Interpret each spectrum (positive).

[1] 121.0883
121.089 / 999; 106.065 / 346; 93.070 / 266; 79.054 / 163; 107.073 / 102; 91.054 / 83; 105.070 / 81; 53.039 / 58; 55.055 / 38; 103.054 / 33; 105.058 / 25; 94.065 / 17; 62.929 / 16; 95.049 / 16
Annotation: Fragments with one fitting formula: 106.065 C7H8N+, 105.070 C8H9+, 94.065 C6H8N+, 93.070 C7H9+, 91.054 C7H7+, 79.054 C6H7+, 55.055 C4H7+, 53.039 C4H5+. Possible markers: 91.054 (benzyl or tropylium). No confident formula. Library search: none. Elutes at 5.2 min.

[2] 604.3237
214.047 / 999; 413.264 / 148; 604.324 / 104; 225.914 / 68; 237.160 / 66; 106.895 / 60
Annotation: Ion formula probably C29H51NO10P+. Confidence 0.64. Elutes at 5.9 min.
Annotated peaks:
- 214.047 C5H13NO6P+
- 413.264 C19H42O7P+
- 604.324 precursor

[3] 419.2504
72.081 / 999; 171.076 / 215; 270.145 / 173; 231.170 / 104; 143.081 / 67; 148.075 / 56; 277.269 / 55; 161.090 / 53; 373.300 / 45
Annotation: C18H35N4O7+; most likely C18H34N4O7 as [M+H]+. No structure assigned. This scan alone may not settle the call. Confidence 0.89. Elutes at 2.2 min.
Annotated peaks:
- 72.081 C4H10N+
- 143.081 C6H11N2O2+
- 148.075 C9H10NO+
- 171.076 C7H11N2O3+
- 231.170 C11H23N2O3+
- 270.145 C12H20N3O4+
Candidates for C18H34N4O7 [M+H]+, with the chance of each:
- CC(C)CC(NC(=O)C(NC(=O)C(NC(=O)C(N)CO)C(C)O)C(C)C)C(=O)O: 0.18
- other: 0.82

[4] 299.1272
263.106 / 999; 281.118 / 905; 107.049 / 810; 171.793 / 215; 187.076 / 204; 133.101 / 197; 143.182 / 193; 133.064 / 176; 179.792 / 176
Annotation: [M+H]+ of C18H18O4, probably Enterolactone, O=C1OCC(Cc2cccc(O)c2)C1Cc1cccc(O)c1. Confidence 0.83. Elutes at 3.3 min.
Annotated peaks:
- 107.049 C7H7O+ (*Cc1cccc(O)c1)
- 133.064 C9H9O+
- 133.101 C10H13+
- 187.076 C12H11O2+
- 263.106 C18H15O2+
- 281.118 C18H17O3+
Candidates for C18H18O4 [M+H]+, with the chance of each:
- Enterolactone, O=C1OCC(Cc2cccc(O)c2)C1Cc1cccc(O)c1: 0.83
- other: 0.17

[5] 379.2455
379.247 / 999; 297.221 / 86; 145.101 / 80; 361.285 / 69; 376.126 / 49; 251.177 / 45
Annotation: Ion formula probably C20H36NaO5+. Elutes at 4.7 min.

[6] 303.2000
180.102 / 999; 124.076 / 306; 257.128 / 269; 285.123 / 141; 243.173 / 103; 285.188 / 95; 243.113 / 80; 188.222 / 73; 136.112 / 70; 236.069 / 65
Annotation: No confident formula. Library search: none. Elutes at 3.6 min.

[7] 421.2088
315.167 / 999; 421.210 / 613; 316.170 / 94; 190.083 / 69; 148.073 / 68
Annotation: C23H30N2NaO4+; most likely C23H30N2O4 as [M+Na]+. No structure assigned. Confidence 0.76. Elutes at 4.6 min.
Annotated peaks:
- 148.073 C7H11NNaO+
- 190.083 C9H13NNaO2+
- 315.167 C16H24N2NaO3+
- 421.210 precursor

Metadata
Species: Rattus norvegicus
MS platform: Q Exactive
Extract: 50% MeOH
Material: cecum
Setting: site NY
Method: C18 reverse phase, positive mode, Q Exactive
Data set: CMI - SEED - Cecum Metabolomics
Keywords: rat, cecum, SEED, CMI
